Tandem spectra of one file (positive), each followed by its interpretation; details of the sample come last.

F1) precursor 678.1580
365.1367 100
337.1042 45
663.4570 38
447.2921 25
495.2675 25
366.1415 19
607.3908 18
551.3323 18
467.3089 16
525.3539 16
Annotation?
No confident formula. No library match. Retention time: 10.3 min.

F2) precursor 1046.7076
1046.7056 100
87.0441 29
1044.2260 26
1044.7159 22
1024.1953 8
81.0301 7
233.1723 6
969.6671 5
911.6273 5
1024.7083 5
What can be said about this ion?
By mass alone: 87.0441 C4H7O2+. No confident formula. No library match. Retention time: 10.4 min.

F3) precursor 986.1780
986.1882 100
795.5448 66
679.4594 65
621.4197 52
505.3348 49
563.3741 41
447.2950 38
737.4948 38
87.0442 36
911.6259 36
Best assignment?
By mass alone: 87.0442 C4H7O2+. No confident formula. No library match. Retention time: 10.0 min.

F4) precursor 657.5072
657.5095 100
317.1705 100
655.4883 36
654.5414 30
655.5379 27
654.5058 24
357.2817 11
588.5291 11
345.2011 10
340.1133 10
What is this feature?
Best ion formula, uncertain: C39H70NaO6+. This spectrum alone may not be enough to confirm it. Retention time: 10.2 min.

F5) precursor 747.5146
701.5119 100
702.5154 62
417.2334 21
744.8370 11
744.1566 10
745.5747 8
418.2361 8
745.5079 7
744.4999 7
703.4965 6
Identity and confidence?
Candidate ion formulas, none certain: C42H71N2O9+, score 0.60. If right, neutral C42H70N2O9, [M+H]+. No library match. Retention time: 10.5 min.

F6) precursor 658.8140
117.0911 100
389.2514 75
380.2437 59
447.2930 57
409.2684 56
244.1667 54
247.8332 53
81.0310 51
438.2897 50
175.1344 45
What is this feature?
By mass alone: 117.0911 C6H13O2+. No confident formula. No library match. Retention time: 10.0 min.

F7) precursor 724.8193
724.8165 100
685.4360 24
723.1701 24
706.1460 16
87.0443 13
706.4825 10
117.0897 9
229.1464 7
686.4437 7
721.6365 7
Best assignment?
By mass alone: 87.0443 C4H7O2+. No confident formula. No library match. Retention time: 10.7 min.

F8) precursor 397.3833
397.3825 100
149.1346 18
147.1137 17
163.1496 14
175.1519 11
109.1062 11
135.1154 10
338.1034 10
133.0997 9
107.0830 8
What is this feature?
Ion formula C29H49+; adduct and structure open. A better scan would help confirm this. Retention time: 10.2 min.

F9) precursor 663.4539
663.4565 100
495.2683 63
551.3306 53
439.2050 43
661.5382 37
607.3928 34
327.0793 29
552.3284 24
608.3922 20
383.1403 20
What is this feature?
Likely Tris(2,4-di-tert-butylphenyl)phosphate, CC(C)(C)c1ccc(OP(=O)(Oc2ccc(C(C)(C)C)cc2C(C)(C)C)Oc2ccc(C(C)(C)C)cc2C(C)(C)C)c(C(C)(C)C)c1 (C42H63O4P, [M+H]+). Retention time: 10.3 min.

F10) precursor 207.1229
207.1236 100 precursor
165.1143 60 C8H13N4+
148.0864 27 C8H10N3+
166.0972 16 C8H12N3O+
124.0892 15
125.0696 6
165.0771 5 C7H9N4O+
167.1040 5
83.0601 4 C4H7N2+
189.1160 4
Annotation?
C10H15N4O+; most likely C10H14N4O as [M+H]+. No structure assigned. Estimated probability 0.80. Retention time: 10.1 min.

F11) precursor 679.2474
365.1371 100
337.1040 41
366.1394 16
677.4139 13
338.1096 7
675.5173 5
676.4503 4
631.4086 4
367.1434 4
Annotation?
Candidate ion formulas, none certain: C33H40N2NaO12+, score 0.17. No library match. Retention time: 10.0 min.

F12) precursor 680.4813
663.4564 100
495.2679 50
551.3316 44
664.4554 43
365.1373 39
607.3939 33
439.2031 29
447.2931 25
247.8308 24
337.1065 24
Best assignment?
Best ion formula, uncertain: C42H67NO4P+. A better scan would help confirm this. Retention time: 10.3 min.

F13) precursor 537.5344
282.2787 100 C18H36NO+
537.5353 54 precursor
283.2820 22
281.2938 17
299.3058 17 C18H39N2O+
300.3094 5
What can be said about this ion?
Tentatively N-[2-(hexadecanoylamino)ethyl]hexadecanamide, CCCCCCCCCCCCCCCC(=O)NCCNC(=O)CCCCCCCCCCCCCCC or a related isomer (C34H68N2O2, [M+H]+). A better scan would help confirm this. Estimated probability 0.70. Retention time: 10.4 min.
Structure candidates for C34H68N2O2 [M+H]+, most likely first: N-[2-(hexadecanoylamino)ethyl]hexadecanamide, CCCCCCCCCCCCCCCC(=O)NCCNC(=O)CCCCCCCCCCCCCCC: 0.70 | not listed: 0.30

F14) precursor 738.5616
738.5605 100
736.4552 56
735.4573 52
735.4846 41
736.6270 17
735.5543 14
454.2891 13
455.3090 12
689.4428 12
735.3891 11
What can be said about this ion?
Best ion formula, uncertain: C44H77NNaO6+. This ion alone may not settle the call. Much of the strong signal is not assigned to this ion. Retention time: 10.2 min.

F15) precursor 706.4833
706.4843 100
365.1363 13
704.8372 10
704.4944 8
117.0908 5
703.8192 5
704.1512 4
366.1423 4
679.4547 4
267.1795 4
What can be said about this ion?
By mass alone: 117.0908 C6H13O2+. No confident formula. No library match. Retention time: 10.5 min.

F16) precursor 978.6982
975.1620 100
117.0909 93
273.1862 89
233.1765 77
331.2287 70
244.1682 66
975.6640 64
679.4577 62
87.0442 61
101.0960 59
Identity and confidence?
By mass alone: 117.0909 C6H13O2+, 101.0960 C6H13O+, 87.0442 C4H7O2+. No confident formula. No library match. Retention time: 10.0 min.

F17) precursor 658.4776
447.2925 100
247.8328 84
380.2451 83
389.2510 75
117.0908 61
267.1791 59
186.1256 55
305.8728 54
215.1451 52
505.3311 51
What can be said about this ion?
By mass alone: 117.0908 C6H13O2+. No confident formula. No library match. Retention time: 10.0 min.

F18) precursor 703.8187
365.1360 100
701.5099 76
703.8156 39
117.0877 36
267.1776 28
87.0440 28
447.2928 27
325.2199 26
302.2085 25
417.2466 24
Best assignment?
By mass alone: 87.0440 C4H7O2+. No confident formula. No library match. Retention time: 10.5 min.

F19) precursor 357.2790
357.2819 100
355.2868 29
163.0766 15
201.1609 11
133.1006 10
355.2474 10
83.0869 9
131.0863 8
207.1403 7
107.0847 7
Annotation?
By mass alone: 133.1006 C10H13+. No confident formula. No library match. Retention time: 10.2 min.

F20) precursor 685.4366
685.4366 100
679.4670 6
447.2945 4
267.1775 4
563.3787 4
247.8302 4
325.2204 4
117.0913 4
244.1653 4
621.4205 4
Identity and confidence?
Best ion formula, uncertain: C42H63NaO4P+. This ion alone may not settle the call. Retention time: 10.3 min.

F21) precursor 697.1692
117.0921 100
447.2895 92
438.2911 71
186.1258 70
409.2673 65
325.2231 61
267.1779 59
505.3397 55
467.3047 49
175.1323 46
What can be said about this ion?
No confident formula. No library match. Retention time: 10.6 min.

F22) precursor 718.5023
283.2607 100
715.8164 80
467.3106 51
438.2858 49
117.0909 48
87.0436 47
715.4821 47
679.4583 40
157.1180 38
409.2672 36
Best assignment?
By mass alone: 117.0909 C6H13O2+, 87.0436 C4H7O2+. No confident formula. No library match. Retention time: 10.8 min.

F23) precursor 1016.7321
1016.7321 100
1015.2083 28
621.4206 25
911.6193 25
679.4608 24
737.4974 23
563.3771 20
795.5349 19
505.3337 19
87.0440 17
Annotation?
By mass alone: 87.0440 C4H7O2+. No confident formula. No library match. Retention time: 10.3 min.

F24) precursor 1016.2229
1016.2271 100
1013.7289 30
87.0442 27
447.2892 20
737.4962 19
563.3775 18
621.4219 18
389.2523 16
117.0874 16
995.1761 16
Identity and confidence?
By mass alone: 87.0442 C4H7O2+. No confident formula. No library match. Retention time: 10.2 min.

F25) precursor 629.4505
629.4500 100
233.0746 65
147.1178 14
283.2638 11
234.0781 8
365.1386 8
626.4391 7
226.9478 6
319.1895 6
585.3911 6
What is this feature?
Best ion formula, uncertain: C37H61N2O6+. A better scan would help confirm this. Retention time: 10.8 min.

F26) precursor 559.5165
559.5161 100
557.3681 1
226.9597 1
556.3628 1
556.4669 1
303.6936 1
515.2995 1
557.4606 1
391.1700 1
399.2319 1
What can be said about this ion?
Best ion formula, uncertain: C34H68N2NaO2+. This ion alone may not settle the call. Retention time: 10.4 min.

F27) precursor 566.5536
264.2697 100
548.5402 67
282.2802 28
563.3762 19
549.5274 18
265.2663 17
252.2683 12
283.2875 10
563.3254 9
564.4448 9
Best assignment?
Mass differences fit NH3 to 549.5274. No confident formula. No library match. Retention time: 10.6 min.

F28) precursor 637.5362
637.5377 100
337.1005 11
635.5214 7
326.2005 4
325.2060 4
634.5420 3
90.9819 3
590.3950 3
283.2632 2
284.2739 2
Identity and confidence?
Likely inorganic or metal-containing ion. A better scan would help confirm this. Estimated probability 0.74. Retention time: 10.8 min.

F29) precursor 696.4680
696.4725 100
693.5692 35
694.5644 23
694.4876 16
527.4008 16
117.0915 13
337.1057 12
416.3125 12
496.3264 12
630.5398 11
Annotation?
By mass alone: 117.0915 C6H13O2+. No confident formula. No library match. Retention time: 10.4 min.

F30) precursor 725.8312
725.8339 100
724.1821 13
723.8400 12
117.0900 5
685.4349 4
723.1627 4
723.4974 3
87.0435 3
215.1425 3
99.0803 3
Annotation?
By mass alone: 99.0803 C6H11O+, 87.0435 C4H7O2+. No confident formula. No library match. Retention time: 10.8 min.

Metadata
Source: Homo sapiens
MS platform: maXis
Study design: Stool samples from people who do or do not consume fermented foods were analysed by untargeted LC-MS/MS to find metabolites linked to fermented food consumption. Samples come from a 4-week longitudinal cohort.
Material: feces
Project: Danone fermentation study
